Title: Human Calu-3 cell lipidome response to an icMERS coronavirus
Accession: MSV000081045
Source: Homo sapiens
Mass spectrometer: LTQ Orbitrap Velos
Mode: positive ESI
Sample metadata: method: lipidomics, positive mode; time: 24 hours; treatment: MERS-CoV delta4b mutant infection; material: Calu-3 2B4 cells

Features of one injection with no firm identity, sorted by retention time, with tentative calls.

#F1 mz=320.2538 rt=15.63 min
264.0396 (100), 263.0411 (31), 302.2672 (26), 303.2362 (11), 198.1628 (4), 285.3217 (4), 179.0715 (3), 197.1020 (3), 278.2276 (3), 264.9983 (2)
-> Ion formula probably C18H35NNaO2+. Another ion of the same compound would help confirm this.

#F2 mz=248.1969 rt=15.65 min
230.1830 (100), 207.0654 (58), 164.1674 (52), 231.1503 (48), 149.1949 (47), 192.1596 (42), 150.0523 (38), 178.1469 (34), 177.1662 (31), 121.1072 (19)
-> Ion formula probably C14H27NNaO+. Another ion of the same compound would help confirm this. Much of the strong signal is not assigned to this ion.

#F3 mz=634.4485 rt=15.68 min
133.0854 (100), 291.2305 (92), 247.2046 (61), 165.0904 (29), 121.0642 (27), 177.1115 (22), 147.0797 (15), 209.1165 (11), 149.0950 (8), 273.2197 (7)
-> Tentatively Nonoxynol-9, CCCCCCCCCc1ccc(OCCOCCOCCOCCOCCOCCOCCOCCOCCO)cc1 (C33H60O10, [M+NH4]+). Estimated probability 0.52.
Annotated peaks: m/z 121.0642 C8H9O+; m/z 133.0854 C6H13O3+; m/z 147.0797 C10H11O+; m/z 149.0950 C10H13O+; m/z 165.0904 C10H13O2+; m/z 177.1115 C8H17O4+; m/z 209.1165 C12H17O3+; m/z 247.2046 C17H27O+; m/z 273.2197 C19H29O+; m/z 291.2305 C19H31O2+
Chance of each structure for C33H60O10 [M+NH4]+: 52% Nonoxynol-9, CCCCCCCCCc1ccc(OCCOCCOCCOCCOCCOCCOCCOCCOCCO)cc1; 7% CCC(C)CCC(CC)c1ccc(OCCOCCOCCOCCOCCOCCOCCOCCOCCO)cc1; 6% CCC(C)CC(C)(CC)c1ccc(OCCOCCOCCOCCOCCOCCOCCOCCOCCO)cc1; 5% CCCCCCC(C)(C)c1ccc(OCCOCCOCCOCCOCCOCCOCCOCCOCCO)cc1; 30% other

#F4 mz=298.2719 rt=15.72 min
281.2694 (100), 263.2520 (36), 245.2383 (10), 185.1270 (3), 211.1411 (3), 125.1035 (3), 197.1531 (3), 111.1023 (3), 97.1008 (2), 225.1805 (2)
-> C18H36NO2+; most likely C18H35NO2 as [M+H]+. No structure assigned. Estimated probability 0.78.

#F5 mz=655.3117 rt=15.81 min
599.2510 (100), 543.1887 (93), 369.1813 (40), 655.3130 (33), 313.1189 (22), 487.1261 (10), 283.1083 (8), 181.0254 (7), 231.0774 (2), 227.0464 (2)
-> Precursor loses C4H8 to 599.2510. Candidate ion formulas, none certain: C40H44N2NaO5+, score 0.18. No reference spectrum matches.

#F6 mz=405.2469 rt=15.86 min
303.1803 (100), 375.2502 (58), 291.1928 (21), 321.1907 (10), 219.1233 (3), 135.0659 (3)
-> Candidate ion formulas, none certain: C21H33N4O4+, score 0.40. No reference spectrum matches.

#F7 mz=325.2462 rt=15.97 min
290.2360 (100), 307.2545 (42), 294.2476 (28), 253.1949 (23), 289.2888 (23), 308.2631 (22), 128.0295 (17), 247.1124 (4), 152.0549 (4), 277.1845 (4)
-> Ion formula probably C18H33N2O3+. A better scan would help confirm this. Much of the strong signal is not assigned to this ion.

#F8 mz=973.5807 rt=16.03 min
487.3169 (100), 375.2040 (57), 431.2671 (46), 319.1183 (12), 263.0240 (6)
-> Ion formula probably C58H87O8P2+. A better scan would help confirm this.

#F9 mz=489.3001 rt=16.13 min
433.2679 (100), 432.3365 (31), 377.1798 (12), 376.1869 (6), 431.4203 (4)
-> Ion formula probably C29H44O4P+. What was isolated is the M+2 isotope of that ion.

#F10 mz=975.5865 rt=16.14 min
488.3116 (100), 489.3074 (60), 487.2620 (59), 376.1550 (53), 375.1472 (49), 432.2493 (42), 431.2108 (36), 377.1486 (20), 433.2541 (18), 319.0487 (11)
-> Ion formula probably C58H87O8P2+. What was isolated is the M+2 isotope of that ion. Estimated probability 0.66.

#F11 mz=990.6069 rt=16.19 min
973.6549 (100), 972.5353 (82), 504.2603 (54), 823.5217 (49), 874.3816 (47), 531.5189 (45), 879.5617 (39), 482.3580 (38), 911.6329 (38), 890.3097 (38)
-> Ion formula probably C58H90NO8P2+. Another ion of the same compound would help confirm this.

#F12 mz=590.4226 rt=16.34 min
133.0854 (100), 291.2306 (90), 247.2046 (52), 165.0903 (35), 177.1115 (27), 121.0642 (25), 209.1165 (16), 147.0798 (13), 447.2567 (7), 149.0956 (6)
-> [M+NH4]+ of C31H56O9; a weak lead is CCCCCCCCCc1ccc(OCCOCCOCCOCCOCCOCCOCCOCCO)cc1 or something close to it. Estimated probability 0.52.
Annotated peaks: m/z 121.0642 C8H9O+; m/z 147.0798 C10H11O+; m/z 149.0956 C10H13O+; m/z 165.0903 C10H13O2+; m/z 209.1165 C12H17O3+; m/z 247.2046 C17H27O+; m/z 291.2306 C19H31O2+; m/z 447.2567 C22H39O9+
Chance of each structure for C31H56O9 [M+NH4]+: 32% CCCCCCCCCc1ccc(OCCOCCOCCOCCOCCOCCOCCOCCO)cc1; 6% CCCCCCC(C)(C)c1ccc(OCCOCCOCCOCCOCCOCCOCCOCCO)cc1; 4% CCC(C)CCC(CC)c1ccc(OCCOCCOCCOCCOCCOCCOCCOCCO)cc1; 4% CCCCC(CCCC)c1ccc(OCCOCCOCCOCCOCCOCCOCCOCCO)cc1; 3% CCCCCC(C)(CC)c1ccc(OCCOCCOCCOCCOCCOCCOCCOCCO)cc1; 51% other

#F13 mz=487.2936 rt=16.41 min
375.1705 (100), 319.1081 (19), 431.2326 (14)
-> Tentatively CC(C)(C)c1cc2c(c(C(C)(C)C)c1)OP(=O)(O)Oc1c(cc(C(C)(C)C)cc1C(C)(C)C)C2 (C29H43O4P, [M+H]+). Estimated probability 0.54.
Annotated peaks: m/z 319.1081 C17H20O4P+; m/z 375.1705 C21H28O4P+; m/z 431.2326 C25H36O4P+ loss of C4H8
Chance of each structure for C29H43O4P [M+H]+: 54% CC(C)(C)c1cc2c(c(C(C)(C)C)c1)OP(=O)(O)Oc1c(cc(C(C)(C)C)cc1C(C)(C)C)C2; 4% CC(C)(C)c1ccc2c(C(C)(C)C)c1Cc1c(C(C)(C)C)ccc(c1C(C)(C)C)OP(=O)(O)O2; 4% COP1(=O)Oc2c(cc(C(C)(C)C)cc2C(C)(C)C)-c2cc(C(C)(C)C)cc(C(C)(C)C)c2O1; 4% CC(C)(C)c1cc2c(c(C(C)(C)C)c1)Cc1c(cc(C(C)(C)C)cc1C(C)(C)C)OP(=O)(O)O2; 34% other

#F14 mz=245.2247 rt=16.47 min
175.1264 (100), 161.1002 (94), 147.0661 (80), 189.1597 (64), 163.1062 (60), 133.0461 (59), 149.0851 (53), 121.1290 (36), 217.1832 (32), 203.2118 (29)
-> Ion formula C18H29+; adduct and structure open. A better scan would help confirm this. Much of the strong signal is not assigned to this ion.

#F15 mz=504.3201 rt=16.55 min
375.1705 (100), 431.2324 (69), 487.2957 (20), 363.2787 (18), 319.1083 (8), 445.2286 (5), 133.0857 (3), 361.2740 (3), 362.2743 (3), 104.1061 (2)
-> Ion formula probably C29H47NO4P+. Estimated probability 0.59.
Annotated peaks: m/z 319.1083 C17H20O4P+; m/z 375.1705 C21H28O4P+; m/z 431.2324 C25H36O4P+ loss of C4H11N; m/z 487.2957 C29H44O4P+ loss of NH3
Chance of each structure for C29H43O4P [M+NH4]+: 47% CC(C)(C)c1cc2c(c(C(C)(C)C)c1)OP(=O)(O)Oc1c(cc(C(C)(C)C)cc1C(C)(C)C)C2; 53% other

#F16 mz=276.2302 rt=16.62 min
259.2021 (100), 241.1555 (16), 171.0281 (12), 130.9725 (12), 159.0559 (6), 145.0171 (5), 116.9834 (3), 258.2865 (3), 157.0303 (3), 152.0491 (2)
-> Ion formula probably C18H30NO+. A better scan would help confirm this.

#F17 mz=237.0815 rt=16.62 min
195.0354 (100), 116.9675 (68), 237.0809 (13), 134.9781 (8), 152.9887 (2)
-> Probably not a sample metabolite as such: calcium adduct ion, CaC8H21O3S+. Estimated probability 0.93.

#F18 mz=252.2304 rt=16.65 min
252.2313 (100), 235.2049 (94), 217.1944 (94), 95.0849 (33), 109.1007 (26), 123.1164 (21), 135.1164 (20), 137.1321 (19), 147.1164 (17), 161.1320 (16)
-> C16H30NO+; most likely C16H29NO as [M+H]+. No structure assigned. Estimated probability 0.85.
Annotated peaks: m/z 95.0849 C7H11+; m/z 109.1007 C8H13+; m/z 123.1164 C9H15+; m/z 135.1164 C10H15+; m/z 137.1321 C10H17+; m/z 217.1944 C16H25+ loss of H2O + NH3; m/z 235.2049 C16H27O+ loss of NH3; m/z 252.2313 precursor

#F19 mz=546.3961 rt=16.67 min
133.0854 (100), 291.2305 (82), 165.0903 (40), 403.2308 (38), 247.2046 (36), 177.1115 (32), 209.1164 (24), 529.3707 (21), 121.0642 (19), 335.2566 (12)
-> [M+NH4]+ of C29H52O8; a weak lead is CCCCCCCCCc1ccc(OCCOCCOCCOCCOCCOCCOCCO)cc1 or something close to it. Estimated probability 0.51.
Annotated peaks: m/z 121.0642 C8H9O+; m/z 165.0903 C10H13O2+; m/z 209.1164 C12H17O3+; m/z 247.2046 C17H27O+; m/z 291.2305 C19H31O2+; m/z 403.2308 C20H35O8+; m/z 529.3707 C29H53O8+ loss of NH3
Chance of each structure for C29H52O8 [M+NH4]+: 21% CCCCCCCCCc1ccc(OCCOCCOCCOCCOCCOCCOCCO)cc1; 17% CCCCCCC(C)(C)c1ccc(OCCOCCOCCOCCOCCOCCOCCO)cc1; 62% other

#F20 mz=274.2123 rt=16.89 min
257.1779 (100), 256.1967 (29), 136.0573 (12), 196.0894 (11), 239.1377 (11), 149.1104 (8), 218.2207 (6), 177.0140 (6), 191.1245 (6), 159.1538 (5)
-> Ion formula C16H29NNaO+; adduct and structure open. Another ion of the same compound would help confirm this. Much of the strong signal is not assigned to this ion.

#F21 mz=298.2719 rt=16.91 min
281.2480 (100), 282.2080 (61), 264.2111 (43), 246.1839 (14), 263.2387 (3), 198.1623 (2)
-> Ion formula C18H36NO2+; adduct and structure open. Much of the strong signal is not assigned to this ion.

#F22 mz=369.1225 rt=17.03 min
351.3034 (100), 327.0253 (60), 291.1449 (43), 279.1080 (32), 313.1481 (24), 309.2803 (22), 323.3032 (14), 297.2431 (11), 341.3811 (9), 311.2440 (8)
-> Ion formula C21H22O4P+; adduct and structure open. A better scan would help confirm this.

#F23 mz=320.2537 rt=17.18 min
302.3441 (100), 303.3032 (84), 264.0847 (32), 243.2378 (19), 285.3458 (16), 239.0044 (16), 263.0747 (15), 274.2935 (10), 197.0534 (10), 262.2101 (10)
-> Ion formula probably C18H35NNaO2+. Another ion of the same compound would help confirm this.

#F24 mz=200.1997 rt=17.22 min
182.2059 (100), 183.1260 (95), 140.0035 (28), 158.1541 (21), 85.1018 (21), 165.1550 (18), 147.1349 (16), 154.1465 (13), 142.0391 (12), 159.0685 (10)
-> Ion formula probably C12H26NO+. Much of the strong signal is not assigned to this ion.

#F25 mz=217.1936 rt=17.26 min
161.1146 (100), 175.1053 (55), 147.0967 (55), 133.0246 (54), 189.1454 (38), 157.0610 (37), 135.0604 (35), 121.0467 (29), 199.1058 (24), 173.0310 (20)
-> Ion formula C16H25+; adduct and structure open. A better scan would help confirm this. Much of the strong signal is not assigned to this ion.

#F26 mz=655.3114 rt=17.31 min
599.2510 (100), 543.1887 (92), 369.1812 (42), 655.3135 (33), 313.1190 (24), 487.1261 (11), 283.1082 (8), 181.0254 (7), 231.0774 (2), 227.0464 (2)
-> Precursor loses C4H8 to 599.2510. Candidate ion formulas, none certain: C40H44N2NaO5+, score 0.19. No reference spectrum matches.

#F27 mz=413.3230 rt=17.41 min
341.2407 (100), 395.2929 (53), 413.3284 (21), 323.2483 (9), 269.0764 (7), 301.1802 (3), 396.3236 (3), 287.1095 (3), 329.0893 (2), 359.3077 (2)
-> Ion formula probably C24H45O5+. A better scan would help confirm this. Much of the strong signal is not assigned to this ion.

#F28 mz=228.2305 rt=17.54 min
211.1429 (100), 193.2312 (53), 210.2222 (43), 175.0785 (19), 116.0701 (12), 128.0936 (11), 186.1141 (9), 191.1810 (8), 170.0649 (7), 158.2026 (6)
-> Ion formula probably C14H30NO+. A better scan would help confirm this. Much of the strong signal is not assigned to this ion.

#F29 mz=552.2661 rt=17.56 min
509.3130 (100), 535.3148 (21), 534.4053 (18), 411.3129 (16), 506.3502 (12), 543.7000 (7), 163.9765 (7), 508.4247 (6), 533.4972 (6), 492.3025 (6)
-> Ion formula C26H44NNaO8P+; adduct and structure open. A better scan would help confirm this. Much of the strong signal is not assigned to this ion.

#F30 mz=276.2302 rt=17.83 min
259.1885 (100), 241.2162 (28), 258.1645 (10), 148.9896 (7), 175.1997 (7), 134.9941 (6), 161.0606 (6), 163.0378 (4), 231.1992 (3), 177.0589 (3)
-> Ion formula C18H30NO+; adduct and structure open. A better scan would help confirm this. Much of the strong signal is not assigned to this ion.

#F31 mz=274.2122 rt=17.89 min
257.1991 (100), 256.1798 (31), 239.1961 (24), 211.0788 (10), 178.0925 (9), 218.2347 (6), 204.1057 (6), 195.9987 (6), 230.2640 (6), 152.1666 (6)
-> Ion formula C16H29NNaO+; adduct and structure open. Another ion of the same compound would help confirm this. Much of the strong signal is not assigned to this ion.

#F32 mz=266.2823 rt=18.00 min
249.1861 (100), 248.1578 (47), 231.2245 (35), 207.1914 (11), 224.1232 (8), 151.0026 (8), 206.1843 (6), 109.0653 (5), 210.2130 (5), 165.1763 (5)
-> Ion formula probably C18H36N+. Much of the strong signal is not assigned to this ion.

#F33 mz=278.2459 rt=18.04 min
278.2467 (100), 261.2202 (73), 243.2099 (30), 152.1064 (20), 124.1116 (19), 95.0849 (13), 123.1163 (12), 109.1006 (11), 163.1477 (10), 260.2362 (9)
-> A weak lead: FA 18:3 amide, C18H31NO, [M+H]+. Estimated probability 0.56.
Annotated peaks: m/z 95.0849 C7H11+; m/z 109.1006 C8H13+; m/z 123.1163 C9H15+; m/z 124.1116 C8H14N+; m/z 152.1064 C9H14NO+; m/z 163.1477 C12H19+; m/z 243.2099 C18H27+ loss of H2O + NH3; m/z 260.2362 C18H30N+ loss of H2O; m/z 261.2202 C18H29O+ loss of NH3; m/z 278.2467 precursor

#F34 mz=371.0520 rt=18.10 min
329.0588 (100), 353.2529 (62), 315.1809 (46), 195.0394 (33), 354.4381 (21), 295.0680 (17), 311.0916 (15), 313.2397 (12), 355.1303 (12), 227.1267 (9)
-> Likely metal adduct ion. A better scan would help confirm this. Estimated probability 0.76.
